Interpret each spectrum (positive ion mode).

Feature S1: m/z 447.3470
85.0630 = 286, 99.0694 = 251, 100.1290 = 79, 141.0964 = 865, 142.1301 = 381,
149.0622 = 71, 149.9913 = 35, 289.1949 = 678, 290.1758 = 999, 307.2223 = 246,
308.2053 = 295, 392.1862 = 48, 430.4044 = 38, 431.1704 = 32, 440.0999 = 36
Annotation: Tentative composition C28H47O4+. A better scan would help confirm this. Much of the strong signal is not assigned to this ion. Observed at 33.1 min.

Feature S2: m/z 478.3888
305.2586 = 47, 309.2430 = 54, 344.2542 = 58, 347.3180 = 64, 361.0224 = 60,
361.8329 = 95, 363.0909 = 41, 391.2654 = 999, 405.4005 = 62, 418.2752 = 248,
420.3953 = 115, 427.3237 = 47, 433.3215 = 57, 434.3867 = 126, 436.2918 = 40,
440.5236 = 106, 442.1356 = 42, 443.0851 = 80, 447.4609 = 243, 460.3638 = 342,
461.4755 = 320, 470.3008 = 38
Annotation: Tentative composition C29H52NO4+. A better scan would help confirm this. Much of the strong signal is not assigned to this ion. Observed at 32.1 min.

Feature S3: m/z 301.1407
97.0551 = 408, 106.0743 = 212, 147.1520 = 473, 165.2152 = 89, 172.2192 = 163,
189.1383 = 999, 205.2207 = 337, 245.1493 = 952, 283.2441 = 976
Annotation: Tentative composition C16H22NaO4+. A better scan would help confirm this. Observed at 31.7 min.

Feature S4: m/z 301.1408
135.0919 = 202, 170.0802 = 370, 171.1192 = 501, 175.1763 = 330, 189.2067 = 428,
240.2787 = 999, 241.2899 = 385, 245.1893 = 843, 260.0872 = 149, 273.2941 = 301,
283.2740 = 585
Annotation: Tentative composition C16H22NaO4+. A better scan would help confirm this. Much of the strong signal is not assigned to this ion. Observed at 31.9 min.

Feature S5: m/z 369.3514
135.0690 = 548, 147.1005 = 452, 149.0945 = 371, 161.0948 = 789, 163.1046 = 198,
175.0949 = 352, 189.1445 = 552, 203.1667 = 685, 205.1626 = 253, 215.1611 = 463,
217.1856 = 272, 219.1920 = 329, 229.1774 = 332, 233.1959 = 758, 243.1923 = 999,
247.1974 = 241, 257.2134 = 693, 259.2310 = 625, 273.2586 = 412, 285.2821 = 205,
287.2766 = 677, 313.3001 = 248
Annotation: Ion formula C27H45+; adduct and structure open. A better scan would help confirm this. Much of the strong signal is not assigned to this ion. Observed at 32.8 min.

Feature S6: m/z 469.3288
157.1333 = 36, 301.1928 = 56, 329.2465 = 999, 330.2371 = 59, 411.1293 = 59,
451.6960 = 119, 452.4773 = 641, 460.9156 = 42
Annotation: Tentative composition C28H46NaO4+. This ion alone may not settle the call. Observed at 33.0 min.

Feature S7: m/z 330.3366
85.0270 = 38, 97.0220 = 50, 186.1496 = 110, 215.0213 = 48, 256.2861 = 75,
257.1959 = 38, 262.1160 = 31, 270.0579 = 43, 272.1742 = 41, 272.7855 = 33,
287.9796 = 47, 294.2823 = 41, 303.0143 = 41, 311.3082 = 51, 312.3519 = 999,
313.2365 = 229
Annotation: Tentative composition C20H44NO2+. Observed at 33.2 min.

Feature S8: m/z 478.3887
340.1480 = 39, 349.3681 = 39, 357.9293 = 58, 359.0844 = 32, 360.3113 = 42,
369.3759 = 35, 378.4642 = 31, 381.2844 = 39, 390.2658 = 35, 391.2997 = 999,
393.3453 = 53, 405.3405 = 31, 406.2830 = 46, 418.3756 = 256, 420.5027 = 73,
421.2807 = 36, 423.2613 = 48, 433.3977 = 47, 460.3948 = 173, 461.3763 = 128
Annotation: Tentative composition C29H52NO4+. A better scan would help confirm this. Much of the strong signal is not assigned to this ion. Observed at 32.8 min.

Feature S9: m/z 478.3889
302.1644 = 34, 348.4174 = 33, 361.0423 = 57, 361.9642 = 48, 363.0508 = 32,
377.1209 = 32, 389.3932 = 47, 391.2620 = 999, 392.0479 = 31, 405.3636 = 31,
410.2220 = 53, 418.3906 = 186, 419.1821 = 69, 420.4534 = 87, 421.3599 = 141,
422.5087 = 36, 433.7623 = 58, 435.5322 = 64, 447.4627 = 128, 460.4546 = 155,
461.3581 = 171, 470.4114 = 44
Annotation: Tentative composition C29H52NO4+. Much of the strong signal is not assigned to this ion. Observed at 33.4 min.

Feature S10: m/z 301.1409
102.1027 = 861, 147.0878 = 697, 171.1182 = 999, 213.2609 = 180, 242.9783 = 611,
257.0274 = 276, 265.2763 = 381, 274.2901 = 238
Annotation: Tentative composition C16H22NaO4+. A better scan would help confirm this. Observed at 32.4 min.

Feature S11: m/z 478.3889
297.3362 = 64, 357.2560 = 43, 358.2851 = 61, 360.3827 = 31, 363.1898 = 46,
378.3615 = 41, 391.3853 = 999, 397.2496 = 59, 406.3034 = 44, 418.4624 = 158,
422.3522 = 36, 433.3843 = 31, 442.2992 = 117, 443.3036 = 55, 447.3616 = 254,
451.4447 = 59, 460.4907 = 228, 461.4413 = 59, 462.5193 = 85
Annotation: Tentative composition C29H52NO4+. A better scan would help confirm this. Much of the strong signal is not assigned to this ion. Observed at 33.2 min.

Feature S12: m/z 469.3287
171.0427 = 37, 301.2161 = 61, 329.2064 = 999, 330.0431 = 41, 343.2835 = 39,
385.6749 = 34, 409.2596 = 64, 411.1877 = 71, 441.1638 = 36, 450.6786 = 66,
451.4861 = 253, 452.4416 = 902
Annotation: Tentative composition C28H46NaO4+. This ion alone may not settle the call. Observed at 33.5 min.

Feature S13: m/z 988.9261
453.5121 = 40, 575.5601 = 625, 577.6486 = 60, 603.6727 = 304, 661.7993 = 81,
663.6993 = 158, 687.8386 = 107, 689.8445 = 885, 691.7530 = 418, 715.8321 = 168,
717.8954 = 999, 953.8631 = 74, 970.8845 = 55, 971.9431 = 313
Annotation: Tentative composition C63H122NO6+. Observed at 31.8 min.

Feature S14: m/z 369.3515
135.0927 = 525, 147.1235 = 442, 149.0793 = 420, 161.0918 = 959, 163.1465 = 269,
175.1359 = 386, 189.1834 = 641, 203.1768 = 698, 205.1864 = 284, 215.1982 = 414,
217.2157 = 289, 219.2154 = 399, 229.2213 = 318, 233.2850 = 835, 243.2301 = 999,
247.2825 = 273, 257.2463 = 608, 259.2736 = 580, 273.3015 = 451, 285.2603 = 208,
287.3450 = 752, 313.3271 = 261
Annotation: Ion formula C27H45+; adduct and structure open. A better scan would help confirm this. Much of the strong signal is not assigned to this ion. Observed at 32.9 min.

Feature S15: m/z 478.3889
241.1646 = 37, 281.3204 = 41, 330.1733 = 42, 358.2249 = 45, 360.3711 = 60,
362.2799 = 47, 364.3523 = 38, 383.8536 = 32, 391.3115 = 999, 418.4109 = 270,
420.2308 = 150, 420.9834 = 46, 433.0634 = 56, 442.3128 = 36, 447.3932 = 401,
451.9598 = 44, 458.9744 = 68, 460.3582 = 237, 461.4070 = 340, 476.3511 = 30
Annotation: Tentative composition C29H52NO4+. A better scan would help confirm this. Observed at 32.9 min.

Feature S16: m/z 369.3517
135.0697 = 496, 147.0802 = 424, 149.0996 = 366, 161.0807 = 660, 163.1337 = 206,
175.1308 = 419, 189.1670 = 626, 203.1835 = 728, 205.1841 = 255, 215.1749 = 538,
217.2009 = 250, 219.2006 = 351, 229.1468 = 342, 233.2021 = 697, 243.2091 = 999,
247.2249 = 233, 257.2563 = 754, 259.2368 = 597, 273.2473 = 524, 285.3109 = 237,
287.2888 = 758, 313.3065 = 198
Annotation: Ion formula C27H45+; adduct and structure open. A better scan would help confirm this. Much of the strong signal is not assigned to this ion. Observed at 32.6 min.

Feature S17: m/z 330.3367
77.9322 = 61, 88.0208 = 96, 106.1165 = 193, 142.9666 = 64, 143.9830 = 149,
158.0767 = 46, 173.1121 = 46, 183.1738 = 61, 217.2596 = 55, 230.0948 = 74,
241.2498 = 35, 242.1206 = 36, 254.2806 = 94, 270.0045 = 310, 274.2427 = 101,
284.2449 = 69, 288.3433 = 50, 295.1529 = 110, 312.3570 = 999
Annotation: Tentative composition C20H44NO2+. Observed at 32.0 min.

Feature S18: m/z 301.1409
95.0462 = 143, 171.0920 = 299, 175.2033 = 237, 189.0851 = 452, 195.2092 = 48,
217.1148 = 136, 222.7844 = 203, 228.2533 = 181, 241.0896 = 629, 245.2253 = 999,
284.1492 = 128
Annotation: Ion formula C16H22NaO4+; adduct and structure open. A better scan would help confirm this. Much of the strong signal is not assigned to this ion. Observed at 33.5 min.

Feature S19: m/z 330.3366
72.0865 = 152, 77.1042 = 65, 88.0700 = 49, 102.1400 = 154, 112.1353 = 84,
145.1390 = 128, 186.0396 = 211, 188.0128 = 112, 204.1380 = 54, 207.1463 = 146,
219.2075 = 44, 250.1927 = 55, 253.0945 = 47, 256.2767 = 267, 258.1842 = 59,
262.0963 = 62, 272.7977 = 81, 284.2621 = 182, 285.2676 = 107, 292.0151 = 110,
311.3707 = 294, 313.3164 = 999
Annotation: Tentative composition C20H44NO2+. Much of the strong signal is not assigned to this ion. Observed at 33.5 min.

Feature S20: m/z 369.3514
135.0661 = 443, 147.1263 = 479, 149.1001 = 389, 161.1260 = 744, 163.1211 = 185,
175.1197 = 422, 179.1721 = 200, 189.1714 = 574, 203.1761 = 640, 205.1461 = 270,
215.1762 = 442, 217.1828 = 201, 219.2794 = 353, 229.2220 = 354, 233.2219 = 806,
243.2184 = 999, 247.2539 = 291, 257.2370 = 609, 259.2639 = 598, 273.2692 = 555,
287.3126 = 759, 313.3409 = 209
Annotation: Ion formula C27H45+; adduct and structure open. A better scan would help confirm this. Much of the strong signal is not assigned to this ion. Observed at 31.8 min.

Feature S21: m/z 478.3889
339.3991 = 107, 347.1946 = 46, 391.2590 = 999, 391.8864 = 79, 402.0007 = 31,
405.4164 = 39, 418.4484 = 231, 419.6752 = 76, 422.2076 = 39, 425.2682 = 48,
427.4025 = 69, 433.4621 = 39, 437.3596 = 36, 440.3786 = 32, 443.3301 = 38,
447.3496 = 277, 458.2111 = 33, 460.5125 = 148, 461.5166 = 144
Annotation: Tentative composition C29H52NO4+. A better scan would help confirm this. Much of the strong signal is not assigned to this ion. Observed at 32.3 min.

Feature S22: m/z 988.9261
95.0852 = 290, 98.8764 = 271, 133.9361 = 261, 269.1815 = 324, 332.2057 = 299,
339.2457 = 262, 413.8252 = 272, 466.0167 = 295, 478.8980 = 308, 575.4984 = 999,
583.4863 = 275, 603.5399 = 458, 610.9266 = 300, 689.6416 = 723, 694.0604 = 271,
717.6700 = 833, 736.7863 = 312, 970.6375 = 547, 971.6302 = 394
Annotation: Ion formula C63H122NO6+; adduct and structure open. Observed at 31.8 min.

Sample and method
Species: Homo sapiens
Instrument: LTQ Orbitrap Velos
Study design: Lipidomics of human cell lines to see how Zika virus infection changes host lipids, especially sphingolipids. Huh7 cells were mock or Zika infected for 24 and 48 h, HEK293T cells expressed ZIKV NS4B versus empty vector, and Huh7 cells were treated with sphingolipid synthesis inhibitors versus vehicle.
Treatment: vehicle (DMSO)
Material: cultured cells (lipid extract)
Method: positive ion mode lipidomics, LC-MS/MS
Strain: Huh7 cell line
Time: 72 h
Data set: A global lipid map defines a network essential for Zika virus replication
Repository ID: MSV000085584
